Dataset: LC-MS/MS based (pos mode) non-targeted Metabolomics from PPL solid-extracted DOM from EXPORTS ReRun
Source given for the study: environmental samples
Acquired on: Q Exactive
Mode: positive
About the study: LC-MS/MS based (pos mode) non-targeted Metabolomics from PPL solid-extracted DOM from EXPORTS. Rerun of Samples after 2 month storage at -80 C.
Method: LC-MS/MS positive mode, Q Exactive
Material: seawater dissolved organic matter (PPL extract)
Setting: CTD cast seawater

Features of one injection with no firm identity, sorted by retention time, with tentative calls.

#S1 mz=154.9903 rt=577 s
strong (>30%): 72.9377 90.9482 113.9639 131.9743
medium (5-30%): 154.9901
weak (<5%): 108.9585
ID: Reads as inorganic or metal-containing ion. (p = 0.80)

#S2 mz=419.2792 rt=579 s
strong (>30%): 181.1222 [C11H17O2+] 209.1171 [C12H17O3+] 419.2794 [C25H39O5+ precursor]
medium (5-30%): 57.0341 [C3H5O+] 57.0704 [C4H9+] 71.0860 [C5H11+] 74.0969 149.0232 [C8H5O3+] 218.8519 321.1703 [C18H25O5+ loss of C7H14]
ID: [M+H]+ of C25H38O5; probably smenopyrone, CCc1oc(C(C)C(O)C(C)C2=C(C)C(=O)C(C)C(C(C)CC)O2)c(C)c(=O)c1C or a near isomer. (p = 0.80).
Possible structures for C25H38O5 [M+H]+ (probability): smenopyrone, CCc1oc(C(C)C(O)C(C)C2=C(C)C(=O)C(C)C(C(C)CC)O2)c(C)c(=O)c1C (45%); none of these (55%)

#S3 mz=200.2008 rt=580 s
strong (>30%): 200.2004 [C12H26NO+ precursor]
medium (5-30%): 57.0705 [C4H9+] 74.0606 [C3H8NO+] 88.0761 [C4H10NO+] 102.0916 [C5H12NO+ loss of C7H14]
weak (<5%): 69.0705 [C5H9+] 71.0861 [C5H11+] 83.0860 [C6H11+] 116.1071 [C6H14NO+ loss of C6H12] 130.1225 [C7H16NO+ loss of C5H10]
ID: [M+H]+ of C12H25NO; probably Dodecanamide, CCCCCCCCCCCC(N)=O or a near isomer. Class: Fatty Acyls. (p = 0.76).
Possible structures for C12H25NO [M+H]+ (probability): Dodecanamide, CCCCCCCCCCCC(N)=O (76%); none of these (24%)

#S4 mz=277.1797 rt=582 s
strong (>30%): 57.0706 [C4H9+ (piece *C(C)(C)C)] 147.0441 [C9H7O2+ coumaroyl acylium] 165.0547 [C9H9O3+]
medium (5-30%): 81.0703 [C6H9+] 83.0496 [C5H7O+] 93.0701 [C7H9+] 107.0857 [C8H11+] 203.1064 [C13H15O2+ loss of C4H10O] 221.1168 [C13H17O3+ (piece *c1cc(C=CC(=O)O)cc(C(C)(C)C)c1O)] 259.1689 [C17H23O2+ loss of H2O]
ID: Likely 3,5-Di-tert-butyl-4-hydroxycinnamic acid, (E)-, CC(C)(C)c1cc(C=CC(=O)O)cc(C(C)(C)C)c1O (C17H24O3, [M+H]+). Class: Cinnamic acids and derivatives. (p = 0.70).
Possible structures for C17H24O3 [M+H]+ (probability): 3,5-Di-tert-butyl-4-hydroxycinnamic acid, (E)-, CC(C)(C)c1cc(C=CC(=O)O)cc(C(C)(C)C)c1O (70%); 6,8-ditert-butyl-2-hydroxy-2,3-dihydrochromen-4-one, CC(C)(C)c1cc2c(c(C(C)(C)C)c1)OC(O)CC2=O (4%); none of these (26%)

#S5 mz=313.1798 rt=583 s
strong (>30%): 81.0701 [C6H9+] 93.0706 [C7H9+] 95.0865 [C7H11+] 169.1012 [C13H13+] 185.0955 195.1171 [C15H15+] 197.1326 [C15H17+] 267.1748 [C19H23O+ loss of CH2O2] 295.1678 313.1797 [C20H25O3+ precursor]
ID: Composition C20H25O3+; not identified further. (p = 0.98)

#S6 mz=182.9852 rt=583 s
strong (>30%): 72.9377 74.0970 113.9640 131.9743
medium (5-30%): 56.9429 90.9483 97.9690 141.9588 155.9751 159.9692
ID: Reads as inorganic or metal-containing ion. (p = 0.80)

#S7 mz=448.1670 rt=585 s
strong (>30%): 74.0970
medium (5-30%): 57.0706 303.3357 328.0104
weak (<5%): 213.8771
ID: By mass alone: 74.0970 C4H12N+. Formula candidates: C15H30NO14+ 0.10.

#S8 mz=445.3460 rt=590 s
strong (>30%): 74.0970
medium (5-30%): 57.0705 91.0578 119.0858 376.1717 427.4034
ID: By mass alone: 119.0858 C9H11+, 74.0970 C4H12N+. Formula candidates: C24H49N2O3S+ 0.09.

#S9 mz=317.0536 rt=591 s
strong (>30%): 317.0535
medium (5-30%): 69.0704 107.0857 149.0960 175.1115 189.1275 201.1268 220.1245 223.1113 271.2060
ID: By mass alone: 107.0857 C8H11+, 69.0704 C5H9+.

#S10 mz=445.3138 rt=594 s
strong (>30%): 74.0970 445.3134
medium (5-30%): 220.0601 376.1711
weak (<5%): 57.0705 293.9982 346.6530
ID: Composition C22H46NaO7+; not identified further. This ion alone may not settle the call.

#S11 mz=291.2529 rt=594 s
strong (>30%): 89.0603
medium (5-30%): 57.0707 [C4H9+] 71.0862 [C5H11+] 85.1018 [C6H13+] 107.0703 [C4H11O3+] 133.0858 151.0967 [C6H15O4+] 203.1432 235.1702 259.2064
ID: Tentatively 2-[2-(2-decoxyethoxy)ethoxy]ethanol, CCCCCCCCCCOCCOCCOCCO or a related isomer (C16H34O4, [M+H]+). Class: Organooxygen compounds. (p = 0.51).
Possible structures for C16H34O4 [M+H]+ (probability): 2-[2-(2-decoxyethoxy)ethoxy]ethanol, CCCCCCCCCCOCCOCCOCCO (51%); 2-[2-(2-decan-2-yloxyethoxy)ethoxy]ethanol, CCCCCCCCC(C)OCCOCCOCCO (4%); none of these (45%)

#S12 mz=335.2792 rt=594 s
strong (>30%): 89.0602
medium (5-30%): 57.0706 [C4H9+] 71.0862 [C5H11+] 81.0705 [C6H9+] 85.1017 [C6H13+] 133.0861 151.0966 [C6H15O4+] 195.1219
weak (<5%): 95.0862 [C7H11+] 107.0703 [C4H11O3+]
ID: Tentatively 2-[2-[2-(2-decoxyethoxy)ethoxy]ethoxy]ethanol, CCCCCCCCCCOCCOCCOCCOCCO or a related isomer (C18H38O5, [M+H]+). Class: Organooxygen compounds. (p = 0.69).
Possible structures for C18H38O5 [M+H]+ (probability): 2-[2-[2-(2-decoxyethoxy)ethoxy]ethoxy]ethanol, CCCCCCCCCCOCCOCCOCCOCCO (69%); none of these (31%)

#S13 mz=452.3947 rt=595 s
strong (>30%): 74.0971
medium (5-30%): 57.0705 [C4H9+] 112.9008 116.1172 132.8221 222.2736
ID: Ion formula probably C24H54NO6+. (p = 0.57)

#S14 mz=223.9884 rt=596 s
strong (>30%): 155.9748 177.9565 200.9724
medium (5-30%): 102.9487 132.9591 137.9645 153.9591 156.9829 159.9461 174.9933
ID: Reads as inorganic or metal-containing ion. (p = 0.80)

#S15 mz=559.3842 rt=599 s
strong (>30%): 57.0706 [C4H9+ (piece *C(C)(C)C)] 89.0602 [C4H9O2+ (piece *CCOCCO)] 121.0650 [C8H9O+] 133.0860 [C6H13O3+ (piece *CCOCCOCCO)]
medium (5-30%): 87.0446 [C4H7O2+] 147.0804 [C10H11O+] 149.0962 [C10H13O+] 165.0912 [C10H13O2+] 233.1900 [C16H25O+ (piece *CCOc1ccc(C(C)(C)CC(C)(C)C)cc1)] 277.2162 [C18H29O2+ (piece *CCOCCOc1ccc(C(C)(C)CC(C)(C)C)cc1)]
ID: Likely Anapoe-X-114, CC(C)(C)CC(C)(C)c1ccc(OCCOCCOCCOCCOCCOCCOCCOCCO)cc1 (C30H54O9, [M+H]+). Class: Benzene and substituted derivatives. (p = 0.70).
Possible structures for C30H54O9 [M+H]+ (probability): Anapoe-X-114, CC(C)(C)CC(C)(C)c1ccc(OCCOCCOCCOCCOCCOCCOCCOCCO)cc1 (70%); none of these (30%)
